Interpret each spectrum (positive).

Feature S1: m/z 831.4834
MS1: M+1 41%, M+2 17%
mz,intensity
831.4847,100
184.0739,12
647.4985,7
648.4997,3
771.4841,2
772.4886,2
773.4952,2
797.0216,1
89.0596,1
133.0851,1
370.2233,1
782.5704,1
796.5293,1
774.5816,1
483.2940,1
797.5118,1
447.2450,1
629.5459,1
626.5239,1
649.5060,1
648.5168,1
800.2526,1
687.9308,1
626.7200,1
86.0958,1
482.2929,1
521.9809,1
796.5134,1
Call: No formula scored well. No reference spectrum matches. Observed at 9.2 min. CE 15.

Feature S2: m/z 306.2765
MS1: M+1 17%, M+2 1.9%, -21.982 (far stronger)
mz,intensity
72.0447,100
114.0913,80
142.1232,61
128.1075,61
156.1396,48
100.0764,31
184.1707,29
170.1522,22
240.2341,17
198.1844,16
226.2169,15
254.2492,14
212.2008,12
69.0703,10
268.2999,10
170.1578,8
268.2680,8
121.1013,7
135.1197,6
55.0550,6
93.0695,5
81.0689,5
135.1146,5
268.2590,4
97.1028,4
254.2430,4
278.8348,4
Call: Best ion formula, uncertain: C20H36NO+. Observed at 10.5 min. CE 15.
Assigned peaks: 55.0550: C4H7+; 69.0703: C5H9+; 72.0447: C3H6NO+; 81.0689: C6H9+; 93.0695: C7H9+; 100.0764: C5H10NO+; 114.0913: C6H12NO+ loss of C14H24; 121.1013: C9H13+ loss of C11H23NO; 128.1075: C7H14NO+ loss of C13H22; 142.1232: C8H16NO+ loss of C12H20; 156.1396: C9H18NO+ loss of C11H18; 184.1707: C11H22NO+ loss of C9H14; 198.1844: C12H24NO+ loss of C8H12; 212.2008: C13H26NO+ loss of C7H10; 226.2169: C14H28NO+ loss of C6H8; 240.2341: C15H30NO+ loss of C5H6; 254.2492: C16H32NO+ loss of C4H4

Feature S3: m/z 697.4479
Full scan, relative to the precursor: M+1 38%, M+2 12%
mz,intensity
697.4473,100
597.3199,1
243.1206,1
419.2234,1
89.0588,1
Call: Best ion formula, uncertain: C36H66NaO11+. Observed at 9.4 min. CE 15.
Ranked candidates for C36H66O11 [M+Na]+: CCCCCc1ccc(OCCOCCOCCOCCOCCOCCOCCOCCOCCOCCO)c(CCCCC)c1: 0.30; CCCCCCCCCCc1ccccc1OCCOCCOCCOCCOCCOCCOCCOCCOCCOCCO: 0.05; something else: 0.65
Assigned peaks: 89.0588: C4H9O2+; 243.1206: C10H20NaO5+; 419.2234: C18H36NaO9+; 697.4473: C36H66NaO11+ precursor

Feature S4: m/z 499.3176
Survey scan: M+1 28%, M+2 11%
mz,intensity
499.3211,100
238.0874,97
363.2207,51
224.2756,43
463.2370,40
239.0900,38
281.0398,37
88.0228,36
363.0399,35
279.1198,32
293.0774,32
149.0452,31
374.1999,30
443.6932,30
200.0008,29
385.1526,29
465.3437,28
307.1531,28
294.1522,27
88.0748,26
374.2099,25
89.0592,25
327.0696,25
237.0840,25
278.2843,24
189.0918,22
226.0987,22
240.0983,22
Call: No formula scored well. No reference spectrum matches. Observed at 10.9 min. CE 15.

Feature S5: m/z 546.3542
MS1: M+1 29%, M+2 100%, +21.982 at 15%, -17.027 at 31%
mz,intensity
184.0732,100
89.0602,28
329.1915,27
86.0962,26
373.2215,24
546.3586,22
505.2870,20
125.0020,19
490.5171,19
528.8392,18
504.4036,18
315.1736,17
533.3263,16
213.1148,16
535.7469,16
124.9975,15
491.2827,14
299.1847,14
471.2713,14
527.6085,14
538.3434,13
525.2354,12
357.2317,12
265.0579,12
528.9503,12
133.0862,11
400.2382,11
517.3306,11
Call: Best ion formula, uncertain: C28H53NO7P+. Observed at 8.9 min. CE 15.

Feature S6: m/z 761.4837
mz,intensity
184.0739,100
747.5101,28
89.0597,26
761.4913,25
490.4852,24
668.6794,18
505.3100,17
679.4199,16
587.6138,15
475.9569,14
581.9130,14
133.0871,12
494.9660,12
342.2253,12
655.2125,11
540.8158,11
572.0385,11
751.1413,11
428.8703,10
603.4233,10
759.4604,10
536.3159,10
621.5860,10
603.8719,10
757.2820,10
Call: No formula scored well. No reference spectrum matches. The spectrum may be mixed. Observed at 11.0 min. CE 15.

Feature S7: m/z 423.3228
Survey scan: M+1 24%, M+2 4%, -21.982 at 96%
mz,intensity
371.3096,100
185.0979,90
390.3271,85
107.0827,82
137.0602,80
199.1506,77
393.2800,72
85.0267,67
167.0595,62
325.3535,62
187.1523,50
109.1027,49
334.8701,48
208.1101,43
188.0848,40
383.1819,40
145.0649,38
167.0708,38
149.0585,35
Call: Best ion formula, uncertain: C27H44NaO2+. This ion alone may not settle the call. Observed at 10.9 min. CE 15.

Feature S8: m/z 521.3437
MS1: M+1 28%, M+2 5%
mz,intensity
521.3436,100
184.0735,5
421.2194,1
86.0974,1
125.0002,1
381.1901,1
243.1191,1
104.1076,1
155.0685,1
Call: No formula scored well. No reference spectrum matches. Observed at 9.5 min. CE 15.

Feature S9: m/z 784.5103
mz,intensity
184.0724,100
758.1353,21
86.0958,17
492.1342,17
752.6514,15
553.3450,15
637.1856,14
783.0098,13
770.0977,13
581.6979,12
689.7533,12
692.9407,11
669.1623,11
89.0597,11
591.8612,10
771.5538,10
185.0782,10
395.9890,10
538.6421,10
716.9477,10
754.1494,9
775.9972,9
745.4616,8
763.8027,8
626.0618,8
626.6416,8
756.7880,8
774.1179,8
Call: No formula scored well. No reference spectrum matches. The spectrum may be mixed. Observed at 11.5 min. CE 15.

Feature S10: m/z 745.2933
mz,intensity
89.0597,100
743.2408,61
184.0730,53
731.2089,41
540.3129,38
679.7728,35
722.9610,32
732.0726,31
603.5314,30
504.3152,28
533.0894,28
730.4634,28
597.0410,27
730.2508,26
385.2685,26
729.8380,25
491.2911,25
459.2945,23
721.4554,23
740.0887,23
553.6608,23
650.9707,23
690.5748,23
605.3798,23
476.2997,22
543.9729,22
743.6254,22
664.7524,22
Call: No formula scored well. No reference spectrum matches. The spectrum may be mixed. Observed at 10.7 min. CE 15.

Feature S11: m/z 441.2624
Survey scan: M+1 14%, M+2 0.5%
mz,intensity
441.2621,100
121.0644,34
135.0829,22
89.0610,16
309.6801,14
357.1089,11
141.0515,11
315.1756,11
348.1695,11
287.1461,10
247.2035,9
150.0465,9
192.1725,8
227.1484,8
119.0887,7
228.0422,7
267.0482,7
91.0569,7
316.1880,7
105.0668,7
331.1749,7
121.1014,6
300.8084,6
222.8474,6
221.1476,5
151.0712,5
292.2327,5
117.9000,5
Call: No formula scored well. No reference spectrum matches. Observed at 9.2 min. CE 15.

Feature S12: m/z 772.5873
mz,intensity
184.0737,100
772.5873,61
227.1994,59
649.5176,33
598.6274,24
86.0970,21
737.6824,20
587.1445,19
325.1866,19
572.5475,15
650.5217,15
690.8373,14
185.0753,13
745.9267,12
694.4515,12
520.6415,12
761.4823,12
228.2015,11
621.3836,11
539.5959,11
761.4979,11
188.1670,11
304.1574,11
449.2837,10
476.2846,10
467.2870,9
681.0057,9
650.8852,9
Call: The ion is C43H83NO8P+. This scan alone may not settle the call. The spectrum may be mixed. Observed at 11.9 min. CE 15.

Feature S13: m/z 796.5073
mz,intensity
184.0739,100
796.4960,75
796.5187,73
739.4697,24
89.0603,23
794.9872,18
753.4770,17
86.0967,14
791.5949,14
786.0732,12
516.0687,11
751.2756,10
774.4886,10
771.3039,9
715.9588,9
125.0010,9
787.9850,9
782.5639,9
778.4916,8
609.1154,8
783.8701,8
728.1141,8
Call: No formula scored well. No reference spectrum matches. The spectrum may be mixed. Observed at 9.6 min. CE 15.

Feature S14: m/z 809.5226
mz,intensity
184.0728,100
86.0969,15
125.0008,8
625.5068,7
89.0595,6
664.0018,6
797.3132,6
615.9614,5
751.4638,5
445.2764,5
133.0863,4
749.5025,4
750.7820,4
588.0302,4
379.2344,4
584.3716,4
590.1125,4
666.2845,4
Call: No formula scored well. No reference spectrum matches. The spectrum may be mixed. Observed at 10.2 min. CE 15.

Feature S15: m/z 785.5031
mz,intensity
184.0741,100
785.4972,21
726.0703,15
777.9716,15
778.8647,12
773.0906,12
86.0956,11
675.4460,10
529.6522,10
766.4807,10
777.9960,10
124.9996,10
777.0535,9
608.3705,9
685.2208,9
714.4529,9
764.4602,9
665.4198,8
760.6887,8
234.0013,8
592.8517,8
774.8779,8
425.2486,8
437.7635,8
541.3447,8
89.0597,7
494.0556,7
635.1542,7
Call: No formula scored well. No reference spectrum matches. The spectrum may be mixed. Observed at 11.5 min. CE 15.

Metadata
MS platform: Waters SYNAPT G2-S
